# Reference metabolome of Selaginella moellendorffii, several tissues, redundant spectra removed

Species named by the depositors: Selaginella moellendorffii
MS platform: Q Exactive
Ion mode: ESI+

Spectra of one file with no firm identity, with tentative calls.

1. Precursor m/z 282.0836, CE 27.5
strong (>30%): 136.0619 [C5H6N5+] 282.0833 [precursor]
medium (5-30%): 193.0320
weak (<5%): 152.0567
Best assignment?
[M+H]+ of C10H11N5O5; best candidate, uncertain: 9-riburonosyladenine, Nc1ncnc2c1ncn2C1OC(C(=O)O)C(O)C1O. Estimated probability 0.56.
Candidates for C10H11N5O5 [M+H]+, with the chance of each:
  0.56 9-riburonosyladenine, Nc1ncnc2c1ncn2C1OC(C(=O)O)C(O)C1O
  0.44 other

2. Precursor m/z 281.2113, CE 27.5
strong (>30%): 71.0864 [C5H11+] 95.0862 [C7H11+] 99.0810 [C6H11O+] 165.1272 [C11H17O+] 263.2007 [C17H27O2+]
medium (5-30%): 91.0549 [C7H7+] 107.0496 [C7H7O+] 147.1170 [C11H15+] 151.1119 [C10H15O+] 163.1116 [C11H15O+]
Which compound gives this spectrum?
Tentatively the lipid FA 17:3;O (C17H28O3, [M+H]+). Estimated probability 0.61.

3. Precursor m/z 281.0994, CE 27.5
strong (>30%): 136.0619 [C5H6N5+] 162.0410 [C6H4N5O+]
medium (5-30%): 120.0659 [C4H10NO3+] 120.0810 281.0985 [precursor]
weak (<5%): 166.0863
Identity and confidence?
[M+H]+ of C10H12N6O4; best candidate, uncertain: 3-hydroxy-2-(7H-purin-6-ylcarbamoylamino)butanoic acid, CC(O)C(NC(=O)Nc1ncnc2nc[nH]c12)C(=O)O. Estimated probability 0.66.
Candidates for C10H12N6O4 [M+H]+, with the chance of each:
  0.66 3-hydroxy-2-(7H-purin-6-ylcarbamoylamino)butanoic acid, CC(O)C(NC(=O)Nc1ncnc2nc[nH]c12)C(=O)O
  0.34 other

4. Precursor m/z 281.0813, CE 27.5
strong (>30%): 88.0222 [C3H6NS+] 116.0532 [C5H10NS+]
medium (5-30%): 59.9912 [CH2NS+] 72.0816 [C4H10N+] 107.0859 [C8H11+] 135.0805 [C9H11O+] 148.0250 [C5H10NS2+]
weak (<5%): 69.0343 81.0706 93.0704 [C7H9+]
Which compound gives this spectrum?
Likely S-(diethylcarbamothioylsulfanyl) N,N-diethylcarbamothioate, CCN(CC)C(=O)SSC(=S)N(CC)CC (C10H20N2OS3, [M+H]+). Estimated probability 0.71.
Candidates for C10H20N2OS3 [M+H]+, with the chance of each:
  0.71 S-(diethylcarbamothioylsulfanyl) N,N-diethylcarbamothioate, CCN(CC)C(=O)SSC(=S)N(CC)CC
  0.29 other

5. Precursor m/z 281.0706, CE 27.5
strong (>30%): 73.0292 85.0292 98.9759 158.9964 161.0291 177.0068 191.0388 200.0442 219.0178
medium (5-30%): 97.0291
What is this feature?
Likely calcium adduct ion: CaC12H17O5+. Estimated probability 0.55.

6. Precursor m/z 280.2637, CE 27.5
strong (>30%): 67.0552 [C5H7+] 69.0708 [C5H9+] 81.0707 [C6H9+] 83.0863 [C6H11+] 95.0862 [C7H11+] 109.1016 [C8H13+] 245.2264 [C18H29+] 263.2370 [C18H31O+] 280.2638 [precursor]
medium (5-30%): 97.1017 [C7H13+]
Annotation?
Tentatively the lipid FA 18:2 amide (C18H33NO, [M+H]+). Estimated probability 0.66.

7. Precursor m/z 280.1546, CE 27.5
strong (>30%): 221.0810 [C12H13O4+]
medium (5-30%): 145.0286 [C9H5O2+] 177.0548 [C10H9O3+ feruloyl acylium] 280.1544 [precursor]
weak (<5%): 206.0563
Best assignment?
Likely Feruloylcholine, COc1cc(C=CC(=O)OCC[N+](C)(C)C)ccc1O (C15H22NO4, [M]+). Class: Cinnamic acids and derivatives. Estimated probability 0.76.
Candidates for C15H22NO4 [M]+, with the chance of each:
  0.76 Feruloylcholine, COc1cc(C=CC(=O)OCC[N+](C)(C)C)ccc1O
  0.05 COc1ccc(C=CC(=O)OCC[N+](C)(C)C)cc1O
  0.19 other

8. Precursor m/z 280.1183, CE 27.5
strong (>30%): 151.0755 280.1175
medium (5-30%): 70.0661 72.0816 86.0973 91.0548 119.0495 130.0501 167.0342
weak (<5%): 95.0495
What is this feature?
Formula candidates: C14H18NO5+ 0.66. The first would be C14H17NO5 as [M+H]+. Assuming C14H18NO5+: fragment formulas: 167.0342 C8H7O4+, 151.0755 C9H11O2+, 130.0501 C5H8NO3+, 119.0495 C8H7O+, 95.0495 C6H7O+, 91.0548 C7H7+, 86.0973 C5H12N+, 72.0816 C4H10N+, 70.0661 C4H8N+. Neutral losses: C5H7NO3 to 151.0755.

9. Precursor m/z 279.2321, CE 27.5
strong (>30%): 67.0551 [C5H7+] 79.0550 [C6H7+] 81.0707 [C6H9+] 83.0864 [C6H11+] 93.0706 [C7H9+] 95.0861 [C7H11+] 107.0861 [C8H11+] 121.1015 [C9H13+] 149.0236 233.2260 [C17H29+]
Best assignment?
Composition C18H31O2+; not identified further. Estimated probability 1.00.

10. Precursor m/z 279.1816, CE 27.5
strong (>30%): 279.1817 [precursor]
medium (5-30%): 97.0766 [C5H9N2+] 98.0606 [C5H8NO+] 114.1029 [C5H12N3+] 115.0869 [C5H11N2O+] 131.0494 [C9H7O+] 157.1085 [C6H13N4O+] 201.1387 [C13H17N2+] 202.1224 [C13H16NO+] 244.1447 [C14H18N3O+]
What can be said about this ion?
Likely formula C14H22N4O2 ([M+H]+, ion C14H23N4O2+). Estimated probability 0.82.

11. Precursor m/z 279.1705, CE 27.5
strong (>30%): 145.0286 [C9H5O2+] 177.0548 [C10H9O3+ feruloyl acylium]
medium (5-30%): 279.1705 [precursor]
weak (<5%): 86.0972 103.1235 117.0337 149.0238
What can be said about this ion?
Likely Feruloylcadaverine, COc1cc(C=CC(=O)NCCCCCN)ccc1O (C15H22N2O3, [M+H]+). Class: Cinnamic acids and derivatives. Estimated probability 0.72.
Candidates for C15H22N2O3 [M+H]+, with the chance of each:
  0.72 Feruloylcadaverine, COc1cc(C=CC(=O)NCCCCCN)ccc1O
  0.28 other

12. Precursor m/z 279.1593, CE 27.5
strong (>30%): 149.0235 [C8H5O3+]
medium (5-30%): 57.0709 [C4H9+]
What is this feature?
[M+H]+ of C16H22O4; a weak lead is Dibutyl phthalate, CCCCOC(=O)c1ccccc1C(=O)OCCCC or something close to it. Estimated probability 0.55.
Candidates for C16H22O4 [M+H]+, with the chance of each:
  0.55 Dibutyl phthalate, CCCCOC(=O)c1ccccc1C(=O)OCCCC
  0.11 Diisobutyl phthalate, CC(C)COC(=O)c1ccccc1C(=O)OCC(C)C
  0.34 other

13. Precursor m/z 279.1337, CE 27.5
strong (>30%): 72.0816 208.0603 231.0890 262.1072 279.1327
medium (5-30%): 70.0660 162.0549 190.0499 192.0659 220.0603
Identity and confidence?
Neutral losses: NH3 to 262.1072, C3H9N to 220.0603.

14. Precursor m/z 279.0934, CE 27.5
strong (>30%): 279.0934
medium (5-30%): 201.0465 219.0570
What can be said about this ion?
Composition C18H16OP+; not identified further.

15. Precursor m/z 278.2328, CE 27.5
strong (>30%): 186.1853 [C11H24NO+] 278.2325 [precursor]
medium (5-30%): 58.0660 [C3H8N+] 86.0607 [C4H8NO+] 88.0763 [C4H10NO+] 144.0808 170.0964 230.2114 [C13H28NO2+]
weak (<5%): 104.0711 [C4H10NO2+] 171.1042
What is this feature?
Likely formula C14H31NO4 ([M+H]+, ion C14H32NO4+). Class: Organonitrogen compounds. Estimated probability 0.88.
Candidates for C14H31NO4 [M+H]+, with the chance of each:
  0.18 CCCCCCCC[N+]([O-])(CCO)CCOCCO (in silico)
  0.04 3-[2,3-dihydroxypropyl(octyl)amino]propane-1,2-diol, CCCCCCCCN(CC(O)CO)CC(O)CO
  0.78 other

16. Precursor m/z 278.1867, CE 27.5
strong (>30%): 138.1028 [C7H12N3+] 278.1865 [precursor]
medium (5-30%): 84.0564 [C3H6N3+] 85.0655 [C5H9O+] 111.0808 [C7H11O+] 122.0274 127.0756 [C7H11O2+]
weak (<5%): 81.0706 [C6H9+] 97.0652 [C6H9O+] 139.1109
What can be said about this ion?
Likely formula C15H23N3O2 ([M+H]+, ion C15H24N3O2+). Estimated probability 0.73.

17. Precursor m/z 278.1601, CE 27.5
strong (>30%): 236.1492 [C10H22NO5+] 260.1493 [C12H22NO5+] 278.1597 [precursor]
medium (5-30%): 57.0344 [C3H5O+] 58.0661 [C3H8N+] 59.0739 60.0818 [C3H10N+] 117.0549 [C5H9O3+] 144.1020 [C7H14NO2+]
weak (<5%): 87.0447 [C4H7O2+]
Which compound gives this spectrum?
Tentatively the lipid LDGTS 2:0 (C12H23NO6, [M+H]+). Estimated probability 0.53.

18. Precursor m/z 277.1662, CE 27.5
strong (>30%): 114.1030 [C5H12N3+] 147.0442 [C9H7O2+ coumaroyl acylium] 277.1658 [precursor]
medium (5-30%): 60.0566 72.0816 [C4H10N+] 103.0547 [C8H7+] 131.1292 [C5H15N4+] 200.1072 [C13H14NO+] 218.1176 [C13H16NO2+] 259.1557 [C14H19N4O+]
Identity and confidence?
Likely Coumaroyl agmatine, NC(N)=NCCCCNC(=O)C=Cc1ccc(O)cc1 (C14H20N4O2, [M+H]+). Estimated probability 0.79.
Candidates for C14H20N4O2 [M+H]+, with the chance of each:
  0.79 Coumaroyl agmatine, NC(N)=NCCCCNC(=O)C=Cc1ccc(O)cc1
  0.21 other

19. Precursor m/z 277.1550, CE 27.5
strong (>30%): 277.1547 [precursor]
medium (5-30%): 160.0758 [C10H10NO+] 186.0913 [C12H12NO+] 202.1240 [C13H16NO+] 220.0971 [C12H14NO3+] 246.1122 [C14H16NO3+]
weak (<5%): 187.0996 [C12H13NO+•] 205.0733 [C11H11NO3+•] 217.1340 [C13H17N2O+] 218.1418 [C13H18N2O+•]
What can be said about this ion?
Likely formula C15H20N2O3 ([M+H]+, ion C15H21N2O3+). Estimated probability 0.84.

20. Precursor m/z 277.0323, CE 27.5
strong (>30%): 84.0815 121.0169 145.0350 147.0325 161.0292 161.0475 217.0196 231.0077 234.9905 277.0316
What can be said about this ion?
Not annotated.

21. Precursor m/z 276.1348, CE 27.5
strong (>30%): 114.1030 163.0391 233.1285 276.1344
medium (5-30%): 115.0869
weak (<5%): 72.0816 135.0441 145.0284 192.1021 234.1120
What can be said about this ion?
Formula candidates: C14H18N3O3+ 0.78. The first would be C14H17N3O3 as [M+H]+. Assuming C14H18N3O3+: fragment formulas: 233.1285 C13H17N2O2+, 163.0391 C9H7O3+, 115.0869 C5H11N2O+, 114.1030 C5H12N3+, 72.0816 C4H10N+. Neutral losses: HNCO to 233.1285.

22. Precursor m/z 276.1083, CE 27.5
strong (>30%): 138.0551 [C7H8NO2+]
medium (5-30%): 84.0452 [C4H6NO+] 96.0450 [C5H6NO+] 98.0606 [C5H8NO+] 126.0552 [C6H8NO2+] 144.0657 [C6H10NO3+] 168.0657 [C8H10NO3+] 186.0761 [C8H12NO4+] 276.1075 [precursor]
weak (<5%): 109.0289 [C6H5O2+]
Best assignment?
Likely N-Acetylmuramic Acid, CC(=O)NC1C(O)OC(CO)C(O)C1OC(C)C(=O)O (C11H19NO8, [M+H-H2O]+). Class: Organooxygen compounds. Estimated probability 0.77.
Candidates, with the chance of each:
  0.77 N-Acetylmuramic Acid, CC(=O)NC1C(O)OC(CO)C(O)C1OC(C)C(=O)O as [M+H-H2O]+
  0.13 CC(O)=NC1C2OCC(O2)C(O)C1OC(C)C(=O)O as [M+H]+
  0.10 other

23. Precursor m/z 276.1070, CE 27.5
strong (>30%): 138.0551 [C7H8NO2+]
medium (5-30%): 84.0451 [C4H6NO+] 96.0449 [C5H6NO+] 98.0605 [C5H8NO+] 126.0551 [C6H8NO2+] 144.0656 [C6H10NO3+] 168.0655 [C8H10NO3+] 186.0762 [C8H12NO4+] 217.0472
weak (<5%): 232.1055
Annotation?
Likely N-Acetylmuramic Acid, CC(=O)NC1C(O)OC(CO)C(O)C1OC(C)C(=O)O (C11H19NO8, [M+H-H2O]+). Class: Organooxygen compounds. Estimated probability 0.76.
Candidates, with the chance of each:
  0.76 N-Acetylmuramic Acid, CC(=O)NC1C(O)OC(CO)C(O)C1OC(C)C(=O)O as [M+H-H2O]+
  0.13 CC(O)=NC1C2OCC(O2)C(O)C1OC(C)C(=O)O as [M+H]+
  0.11 other

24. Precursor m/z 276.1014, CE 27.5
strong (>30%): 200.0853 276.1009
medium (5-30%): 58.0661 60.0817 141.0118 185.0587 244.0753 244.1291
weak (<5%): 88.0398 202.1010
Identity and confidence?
Formula candidates: C10H18N3O4S+ 0.49. Neutral losses: CH4O to 244.0753.

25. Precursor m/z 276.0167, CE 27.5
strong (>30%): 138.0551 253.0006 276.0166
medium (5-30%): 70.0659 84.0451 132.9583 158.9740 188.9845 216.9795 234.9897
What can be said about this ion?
Low-mass fragments fit 138.0551 C7H8NO2+, 84.0451 C4H6NO+. Commonly read as 84.0451 (glutamate or glutamine fragment), though other structures fit.

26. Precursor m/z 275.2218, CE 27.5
strong (>30%): 67.0551 [C5H7+] 69.0708 [C5H9+] 81.0707 [C6H9+] 83.0862 [C6H11+] 95.0861 [C7H11+] 97.1017 [C7H13+] 109.1016 [C8H13+] 133.1012 [C10H13+] 189.1638 [C14H21+] 207.1745 [C14H23O+]
What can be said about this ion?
Ion formula probably C15H31O4+. Estimated probability 0.78.

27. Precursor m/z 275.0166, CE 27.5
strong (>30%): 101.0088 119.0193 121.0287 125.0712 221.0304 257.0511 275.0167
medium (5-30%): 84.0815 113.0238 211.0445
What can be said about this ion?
Low-mass fragments fit 113.0238 C5H5O3+.

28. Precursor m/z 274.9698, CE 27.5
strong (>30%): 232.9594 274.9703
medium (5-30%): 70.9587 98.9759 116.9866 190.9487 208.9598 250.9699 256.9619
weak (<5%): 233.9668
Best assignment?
Reads as inorganic or metal-containing ion. Estimated probability 0.65.

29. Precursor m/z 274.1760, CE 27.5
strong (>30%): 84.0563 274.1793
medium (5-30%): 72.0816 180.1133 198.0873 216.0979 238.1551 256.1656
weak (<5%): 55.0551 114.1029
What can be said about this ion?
Formula candidates: C12H24N3O4+ 0.90. The first would be C12H23N3O4 as [M+H]+. Assuming C12H24N3O4+: fragments: 256.1656 C12H22N3O3+, 238.1551 C12H20N3O2+, 216.0979 C8H14N3O4+, 180.1133 C9H14N3O+, 114.1029 C5H12N3+, 84.0563 C3H6N3+, 72.0816 C4H10N+, 55.0551 C4H7+. Neutral losses: H2O to 256.1656.

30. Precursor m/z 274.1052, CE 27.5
strong (>30%): 187.0368 [C9H8NaO3+] 274.1051 [precursor]
weak (<5%): 171.0411 215.0323 [C10H8NaO4+]
What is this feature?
Ion formula probably C13H17NNaO4+. Estimated probability 0.52.

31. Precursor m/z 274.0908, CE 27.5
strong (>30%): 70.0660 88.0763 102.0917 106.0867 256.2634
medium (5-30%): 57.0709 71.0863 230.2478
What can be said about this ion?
Low-mass fragments fit 106.0867 C4H12NO2+, 102.0917 C5H12NO+, 88.0763 C4H10NO+.

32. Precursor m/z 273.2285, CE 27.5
strong (>30%): 196.1698 [C12H22NO+] 273.2282 [precursor]
medium (5-30%): 72.0816 [C4H10N+] 86.0971 [C5H12N+] 114.1029 [C5H12N3+] 115.0870 [C5H11N2O+] 129.1025 [C6H13N2O+] 195.1858 [C12H23N2+] 214.1804 [C12H24NO2+] 238.1915 [C13H24N3O+]
What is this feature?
Ion formula probably C13H29N4O2+. Estimated probability 0.61.
Candidates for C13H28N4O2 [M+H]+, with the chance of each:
  0.11 CCCCCC(O)CC(=O)NCCCCNC(=N)N (in silico)
  0.89 other

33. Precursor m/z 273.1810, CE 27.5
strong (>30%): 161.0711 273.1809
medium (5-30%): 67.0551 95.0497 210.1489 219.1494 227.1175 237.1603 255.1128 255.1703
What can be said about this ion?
Neutral losses: H2O to 255.1703, 2 H2O to 237.1603, 3 H2O to 219.1494. Low-mass fragments fit 95.0497 C6H7O+.

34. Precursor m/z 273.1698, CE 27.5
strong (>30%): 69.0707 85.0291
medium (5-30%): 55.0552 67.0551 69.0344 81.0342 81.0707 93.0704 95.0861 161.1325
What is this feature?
Low-mass fragments fit 95.0861 C7H11+, 93.0704 C7H9+, 85.0291 C4H5O2+, 81.0342 C5H5O+.
